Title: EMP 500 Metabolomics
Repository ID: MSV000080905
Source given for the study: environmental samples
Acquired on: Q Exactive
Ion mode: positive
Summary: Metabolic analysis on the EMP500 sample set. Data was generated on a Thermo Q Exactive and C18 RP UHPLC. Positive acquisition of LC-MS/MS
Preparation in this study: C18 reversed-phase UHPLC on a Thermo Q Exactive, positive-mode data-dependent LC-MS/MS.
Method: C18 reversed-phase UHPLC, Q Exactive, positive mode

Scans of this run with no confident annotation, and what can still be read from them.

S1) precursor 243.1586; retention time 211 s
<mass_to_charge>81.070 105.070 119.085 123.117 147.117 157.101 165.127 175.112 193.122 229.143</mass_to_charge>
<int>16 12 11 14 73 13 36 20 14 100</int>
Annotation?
Tentatively the lipid FA 12:2;O2 methyl ester (C13H22O4, [M+H]+). Estimated probability 0.55.
Peaks:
229.143 = C12H21O4+ (loss of CH2)
193.122 = C12H17O2+ (loss of CH6O2)
175.112 = C12H15O+ (loss of CH8O3)
165.127 = C11H17O+ (loss of C2H6O3)
157.101 = C12H13+ (loss of CH10O4)
147.117 = C11H15+ (loss of C2H8O4)
123.117 = C9H15+
119.085 = C9H11+
105.070 = C8H9+
81.070 = C6H9+

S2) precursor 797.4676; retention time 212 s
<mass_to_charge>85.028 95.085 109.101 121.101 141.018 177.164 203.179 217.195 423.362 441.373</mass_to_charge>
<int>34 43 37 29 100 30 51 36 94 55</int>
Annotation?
Tentatively Soyasaponin III, CC1(C)CC(O)C2(C)CCC3(C)C(=CCC4C5(C)CCC(OC6OC(C(=O)O)C(O)C(O)C6OC6OC(CO)C(O)C(O)C6O)C(C)(CO)C5CCC43C)C2C1 or a related isomer (C42H68O14, [M+H]+). Estimated probability 0.52.
Peaks:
441.373 = C30H49O2+
423.362 = C30H47O+
217.195 = C16H25+
203.179 = C15H23+
177.164 = C13H21+
141.018 = C6H5O4+
121.101 = C9H13+
109.101 = C8H13+
95.085 = C7H11+
85.028 = C4H5O2+
Structure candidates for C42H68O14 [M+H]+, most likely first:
Soyasaponin III, CC1(C)CC(O)C2(C)CCC3(C)C(=CCC4C5(C)CCC(OC6OC(C(=O)O)C(O)C(O)C6OC6OC(CO)C(O)C(O)C6O)C(C)(CO)C5CCC43C)C2C1 0.29
other 0.71

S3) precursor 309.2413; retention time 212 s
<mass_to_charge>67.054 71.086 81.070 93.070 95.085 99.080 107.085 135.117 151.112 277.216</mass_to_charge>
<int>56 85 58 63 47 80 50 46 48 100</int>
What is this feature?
Likely the lipid FA 18:3;O methyl ester (C19H32O3, [M+H]+). Estimated probability 0.72.
Peaks:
277.216 = C18H29O2+ (loss of CH4O)
151.112 = C10H15O+
135.117 = C10H15+
107.085 = C8H11+
99.080 = C6H11O+
95.085 = C7H11+
93.070 = C7H9+
81.070 = C6H9+
71.086 = C5H11+
67.054 = C5H7+

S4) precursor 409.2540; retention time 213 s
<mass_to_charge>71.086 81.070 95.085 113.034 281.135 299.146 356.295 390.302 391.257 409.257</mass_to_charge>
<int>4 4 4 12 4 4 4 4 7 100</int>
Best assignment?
By mass alone: 113.034 C4H5N2O2+, 95.085 C7H11+, 81.070 C6H9+, 71.086 C5H11+.

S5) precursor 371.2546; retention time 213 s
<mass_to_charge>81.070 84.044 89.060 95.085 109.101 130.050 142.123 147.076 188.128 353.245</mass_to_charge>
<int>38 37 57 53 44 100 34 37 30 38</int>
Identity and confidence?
Ion formula probably C19H35N2O5+. Estimated probability 0.78.
Peaks:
353.245 = C19H33N2O4+ (loss of H2O)
188.128 = C9H18NO3+
147.076 = C5H11N2O3+
142.123 = C8H16NO+
130.050 = C5H8NO3+
109.101 = C8H13+
95.085 = C7H11+
84.044 = C4H6NO+
81.070 = C6H9+

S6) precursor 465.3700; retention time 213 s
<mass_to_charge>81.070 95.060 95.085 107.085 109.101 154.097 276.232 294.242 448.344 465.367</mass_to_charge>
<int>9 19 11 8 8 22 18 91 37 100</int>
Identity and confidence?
Losses from the precursor: NH3 to 448.344. Ranked ion formulas (unconfirmed): C27H49N2O4+ (67% of fragment height). Assuming C27H49N2O4+: main product ions: 448.344 C27H46NO4+, 294.242 C18H32NO2+, 276.232 C18H30NO+, 109.101 C8H13+, 107.085 C8H11+, 95.085 C7H11+, 95.060 C5H7N2+, 81.070 C6H9+.

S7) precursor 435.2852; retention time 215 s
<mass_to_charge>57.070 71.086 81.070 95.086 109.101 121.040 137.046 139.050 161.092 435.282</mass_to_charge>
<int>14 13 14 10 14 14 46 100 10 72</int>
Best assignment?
Ion C24H39N2O5+, likely [M+H]+ of C24H38N2O5; structure open. This scan alone may not settle the call. Estimated probability 0.75.
Peaks:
435.282 = C24H39N2O5+ (precursor)
161.092 = C6H13N2O3+
139.050 = C6H7N2O2+
121.040 = C6H5N2O+
109.101 = C8H13+
95.086 = C7H11+
81.070 = C6H9+
71.086 = C5H11+
57.070 = C4H9+

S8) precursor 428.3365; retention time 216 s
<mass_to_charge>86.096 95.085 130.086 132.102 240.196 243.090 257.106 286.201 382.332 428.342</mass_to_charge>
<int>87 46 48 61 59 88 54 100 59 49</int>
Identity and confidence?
Ion formula probably C24H46NO5+. Estimated probability 0.80.
Peaks:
382.332 = C23H44NO3+ (loss of CH2O2)
286.201 = C15H28NO4+
240.196 = C14H26NO2+
95.085 = C7H11+

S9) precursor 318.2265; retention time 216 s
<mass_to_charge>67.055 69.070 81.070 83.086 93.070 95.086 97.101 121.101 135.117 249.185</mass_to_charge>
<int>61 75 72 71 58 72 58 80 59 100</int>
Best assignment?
Ion C16H32NO5+, likely [M+NH4]+ of C16H28O5; structure open. Another ion of the same compound would help confirm this. Estimated probability 0.78.
Peaks:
135.117 = C10H15+
121.101 = C9H13+
97.101 = C7H13+
95.086 = C7H11+
93.070 = C7H9+
83.086 = C6H11+
81.070 = C6H9+
69.070 = C5H9+
67.055 = C5H7+

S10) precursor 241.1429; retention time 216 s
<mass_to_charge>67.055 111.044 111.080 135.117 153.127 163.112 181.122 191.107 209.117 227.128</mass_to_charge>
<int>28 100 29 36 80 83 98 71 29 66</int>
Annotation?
Ion C13H21O4+, likely [M+H]+ of C13H20O4; structure open. Estimated probability 0.71.
Peaks:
227.128 = C12H19O4+ (loss of CH2)
209.117 = C12H17O3+ (loss of CH4O)
191.107 = C12H15O2+ (loss of CH6O2)
181.122 = C11H17O2+ (loss of C2H4O2)
163.112 = C11H15O+ (loss of C2H6O3)
153.127 = C10H17O+ (loss of C3H4O3)
135.117 = C10H15+
111.080 = C7H11O+
111.044 = C6H7O2+
67.055 = C5H7+
Structure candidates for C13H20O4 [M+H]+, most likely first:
methyl 7-(3-hydroxy-5-oxocyclopenten-1-yl)heptanoate, COC(=O)CCCCCCC1=CC(O)CC1=O 0.09
methyl 7-(2,5-dioxocyclopentyl)heptanoate, COC(=O)CCCCCCC1C(=O)CCC1=O 0.09
methyl 7-(2-methyl-5-oxo-2H-furan-4-yl)heptanoate, COC(=O)CCCCCCC1=CC(C)OC1=O 0.04
methyl 7-(4-hydroxy-5-oxocyclopenten-1-yl)heptanoate, COC(=O)CCCCCCC1=CCC(O)C1=O 0.04
other 0.74

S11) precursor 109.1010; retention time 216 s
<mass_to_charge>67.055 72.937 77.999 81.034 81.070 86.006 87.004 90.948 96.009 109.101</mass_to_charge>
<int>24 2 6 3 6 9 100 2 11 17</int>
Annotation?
The ion is C8H13+. This scan alone may not settle the call. Much of the strong signal is not assigned to this ion.

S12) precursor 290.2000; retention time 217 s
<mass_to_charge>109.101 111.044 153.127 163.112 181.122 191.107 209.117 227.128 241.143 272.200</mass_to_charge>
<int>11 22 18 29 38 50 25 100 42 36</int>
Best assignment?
By mass alone: 109.101 C8H13+.

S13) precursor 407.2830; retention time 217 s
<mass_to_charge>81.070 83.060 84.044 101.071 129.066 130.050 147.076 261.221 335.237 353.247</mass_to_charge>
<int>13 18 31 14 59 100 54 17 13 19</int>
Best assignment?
By mass alone: 147.076 C5H11N2O3+, 130.050 C5H8NO3+, 129.066 C5H9N2O2+, 101.071 C4H9N2O+, 84.044 C4H6NO+, 83.060 C4H7N2+, 81.070 C6H9+. Commonly read as 84.044 (glutamate or glutamine fragment), though other structures fit.

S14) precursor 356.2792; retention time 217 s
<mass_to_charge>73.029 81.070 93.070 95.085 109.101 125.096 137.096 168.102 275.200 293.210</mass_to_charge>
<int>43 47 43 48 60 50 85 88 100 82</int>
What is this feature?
Ion formula probably C20H38NO4+. Estimated probability 0.80.
Peaks:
293.210 = C18H29O3+ (loss of C2H9NO)
275.200 = C18H27O2+ (loss of C2H11NO2)
168.102 = C9H14NO2+
137.096 = C9H13O+
125.096 = C8H13O+
109.101 = C8H13+
95.085 = C7H11+
93.070 = C7H9+
81.070 = C6H9+
73.029 = C3H5O2+

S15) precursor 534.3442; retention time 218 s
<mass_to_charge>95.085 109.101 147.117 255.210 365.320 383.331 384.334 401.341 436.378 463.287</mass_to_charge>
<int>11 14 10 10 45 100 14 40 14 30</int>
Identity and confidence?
Ion formula probably C27H52NO7S+. This scan alone may not settle the call.

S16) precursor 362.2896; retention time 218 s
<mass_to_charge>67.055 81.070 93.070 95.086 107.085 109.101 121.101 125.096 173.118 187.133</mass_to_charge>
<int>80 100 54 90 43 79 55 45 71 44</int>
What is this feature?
Tentatively the lipid FA 18:1;O3 methyl ester (C19H36O5, [M+NH4]+). Estimated probability 0.57.
Peaks:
187.133 = C10H19O3+
173.118 = C9H17O3+
125.096 = C8H13O+
121.101 = C9H13+
109.101 = C8H13+
107.085 = C8H11+
95.086 = C7H11+
93.070 = C7H9+
81.070 = C6H9+
67.055 = C5H7+

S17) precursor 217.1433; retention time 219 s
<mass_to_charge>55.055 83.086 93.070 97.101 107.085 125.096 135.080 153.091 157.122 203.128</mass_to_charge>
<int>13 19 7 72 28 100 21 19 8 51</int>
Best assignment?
[M+H]+ of C11H20O4, probably Dimethyl azelate, COC(=O)CCCCCCCC(=O)OC. Likely class: Fatty Acyls. Estimated probability 0.71.
Peaks:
203.128 = C10H19O4+ (loss of CH2)
157.122 = C9H17O2+ (piece *CCCCCCCC(=O)OC)
153.091 = C9H13O2+ (loss of C2H8O2)
135.080 = C9H11O+ (loss of C2H10O3)
125.096 = C8H13O+ (loss of C3H8O3)
107.085 = C8H11+
97.101 = C7H13+
93.070 = C7H9+
83.086 = C6H11+
55.055 = C4H7+
Structure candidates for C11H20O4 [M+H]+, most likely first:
Dimethyl azelate, COC(=O)CCCCCCCC(=O)OC 0.71
10-Methoxy-10-oxodecanoic acid, COC(=O)CCCCCCCCC(=O)O 0.04
other 0.25

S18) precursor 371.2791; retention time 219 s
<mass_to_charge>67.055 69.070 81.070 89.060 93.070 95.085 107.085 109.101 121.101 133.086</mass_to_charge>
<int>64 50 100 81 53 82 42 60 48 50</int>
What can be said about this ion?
Ion formula probably C21H39O5+. Another ion of the same compound would help confirm this. Estimated probability 0.66.
Peaks:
121.101 = C9H13+
109.101 = C8H13+
107.085 = C8H11+
95.085 = C7H11+
93.070 = C7H9+
81.070 = C6H9+
69.070 = C5H9+
67.055 = C5H7+

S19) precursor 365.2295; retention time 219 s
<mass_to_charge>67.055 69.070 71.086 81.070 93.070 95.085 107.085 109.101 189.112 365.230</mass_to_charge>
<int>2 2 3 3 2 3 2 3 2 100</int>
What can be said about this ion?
Ion C21H33O5+, likely [M+H]+ of C21H32O5; structure open. This scan alone may not settle the call. Estimated probability 0.73.
Peaks:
365.230 = C21H33O5+ (precursor)
189.112 = C9H17O4+
109.101 = C8H13+
107.085 = C8H11+
95.085 = C7H11+
93.070 = C7H9+
81.070 = C6H9+
71.086 = C5H11+
69.070 = C5H9+
67.055 = C5H7+

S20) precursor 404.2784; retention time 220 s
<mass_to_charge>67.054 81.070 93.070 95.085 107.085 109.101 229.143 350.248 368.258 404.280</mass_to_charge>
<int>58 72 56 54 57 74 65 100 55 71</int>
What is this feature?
Ion formula probably C24H38NO4+. Estimated probability 0.86.
Peaks:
404.280 = C24H38NO4+ (precursor)
368.258 = C24H34NO2+ (loss of 2 H2O)
350.248 = C24H32NO+ (loss of 3 H2O)
229.143 = C12H21O4+
109.101 = C8H13+
107.085 = C8H11+
95.085 = C7H11+
93.070 = C7H9+
81.070 = C6H9+
67.054 = C5H7+

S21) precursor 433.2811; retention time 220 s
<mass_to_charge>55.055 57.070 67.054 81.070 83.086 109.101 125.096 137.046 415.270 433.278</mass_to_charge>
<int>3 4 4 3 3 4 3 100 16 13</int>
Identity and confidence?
Ion formula probably C23H37N4O4+. Estimated probability 0.54.
Peaks:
433.278 = C23H37N4O4+ (precursor)
415.270 = C23H35N4O3+ (loss of H2O)
137.046 = C5H5N4O+
109.101 = C8H13+
57.070 = C4H9+

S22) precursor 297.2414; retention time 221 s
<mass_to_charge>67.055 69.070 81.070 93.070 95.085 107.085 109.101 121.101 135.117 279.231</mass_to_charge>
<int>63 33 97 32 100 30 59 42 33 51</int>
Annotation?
Tentatively the lipid FA 18:1;O2 (C18H34O4, [M+H-H2O]+). Estimated probability 0.55.
Peaks:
279.231 = C18H31O2+ (loss of H2O)
135.117 = C10H15+
121.101 = C9H13+
109.101 = C8H13+
107.085 = C8H11+
95.085 = C7H11+
93.070 = C7H9+
81.070 = C6H9+
69.070 = C5H9+
67.055 = C5H7+

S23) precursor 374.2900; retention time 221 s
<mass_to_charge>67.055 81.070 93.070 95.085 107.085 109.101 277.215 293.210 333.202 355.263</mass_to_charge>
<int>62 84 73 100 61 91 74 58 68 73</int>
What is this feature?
Ion formula probably C20H40NO5+. Estimated probability 0.84.
Peaks:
293.210 = C18H29O3+ (loss of C2H11NO2)
277.215 = C18H29O2+ (loss of C2H11NO3)
109.101 = C8H13+
107.085 = C8H11+
95.085 = C7H11+
93.070 = C7H9+
81.070 = C6H9+
67.055 = C5H7+

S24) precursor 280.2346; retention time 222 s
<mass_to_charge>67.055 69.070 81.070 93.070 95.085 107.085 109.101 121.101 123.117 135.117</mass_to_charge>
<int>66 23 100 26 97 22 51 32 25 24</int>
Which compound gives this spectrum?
The ion is C18H31O2+. What was isolated is the M+1 isotope of that ion. Estimated probability 0.97.

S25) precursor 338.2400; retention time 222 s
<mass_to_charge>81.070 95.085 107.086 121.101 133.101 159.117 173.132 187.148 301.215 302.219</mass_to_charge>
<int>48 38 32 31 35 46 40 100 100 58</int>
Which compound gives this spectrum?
Losses from the precursor: 2 H2O to 302.219. By mass alone: 133.101 C10H13+, 121.101 C9H13+, 107.086 C8H11+, 95.085 C7H11+, 81.070 C6H9+.

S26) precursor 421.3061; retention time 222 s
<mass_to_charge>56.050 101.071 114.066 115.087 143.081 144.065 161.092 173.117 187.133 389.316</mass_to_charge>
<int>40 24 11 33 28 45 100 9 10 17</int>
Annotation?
Ion formula probably C24H41N2O4+. Estimated probability 0.51.
Peaks:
187.133 = C10H19O3+
173.117 = C9H17O3+
161.092 = C6H13N2O3+
144.065 = C6H10NO3+
143.081 = C6H11N2O2+
115.087 = C5H11N2O+
101.071 = C4H9N2O+
56.050 = C3H6N+

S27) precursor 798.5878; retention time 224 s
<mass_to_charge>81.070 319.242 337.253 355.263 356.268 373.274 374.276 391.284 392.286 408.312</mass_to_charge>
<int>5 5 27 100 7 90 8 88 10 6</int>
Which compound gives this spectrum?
Likely 12-Ketolithocholic acid, CC(CCC(=O)O)C1CCC2C3CCC4CC(O)CCC4(C)C3CC(=O)C12C or a close isomer (C24H38O4, [2M+NH4]+). Another ion of the same compound would help confirm this. Estimated probability 0.76.
Peaks:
408.312 = C24H42NO4+
391.284 = C24H39O4+
373.274 = C24H37O3+
355.263 = C24H35O2+
337.253 = C24H33O+
319.242 = C24H31+
81.070 = C6H9+

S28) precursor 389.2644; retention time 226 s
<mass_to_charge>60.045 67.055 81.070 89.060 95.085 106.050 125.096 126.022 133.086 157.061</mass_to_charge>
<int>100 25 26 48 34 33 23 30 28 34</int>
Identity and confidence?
Ion formula probably C19H37N2O6+. Estimated probability 0.55.
Peaks:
157.061 = C6H9N2O3+
133.086 = C6H13O3+
125.096 = C8H13O+
106.050 = C3H8NO3+
95.085 = C7H11+
89.060 = C4H9O2+
81.070 = C6H9+
67.055 = C5H7+
60.045 = C2H6NO+

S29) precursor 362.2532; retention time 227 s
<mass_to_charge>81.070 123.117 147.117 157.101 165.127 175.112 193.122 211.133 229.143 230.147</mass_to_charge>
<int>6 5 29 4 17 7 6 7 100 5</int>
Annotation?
Ion C18H36NO6+, likely [M+NH4]+ of C18H32O6; structure open. Estimated probability 0.75.
Peaks:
229.143 = C12H21O4+
193.122 = C12H17O2+
175.112 = C12H15O+
165.127 = C11H17O+
157.101 = C12H13+
147.117 = C11H15+
123.117 = C9H15+
81.070 = C6H9+

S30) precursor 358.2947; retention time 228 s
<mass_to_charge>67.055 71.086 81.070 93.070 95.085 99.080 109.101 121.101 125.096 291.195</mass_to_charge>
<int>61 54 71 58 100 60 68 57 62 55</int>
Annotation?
Ion C20H40NO4+, likely [M+NH4]+ of C20H36O4; structure open. Estimated probability 0.82.
Peaks:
125.096 = C8H13O+
121.101 = C9H13+
109.101 = C8H13+
99.080 = C6H11O+
95.085 = C7H11+
93.070 = C7H9+
81.070 = C6H9+
71.086 = C5H11+
67.055 = C5H7+
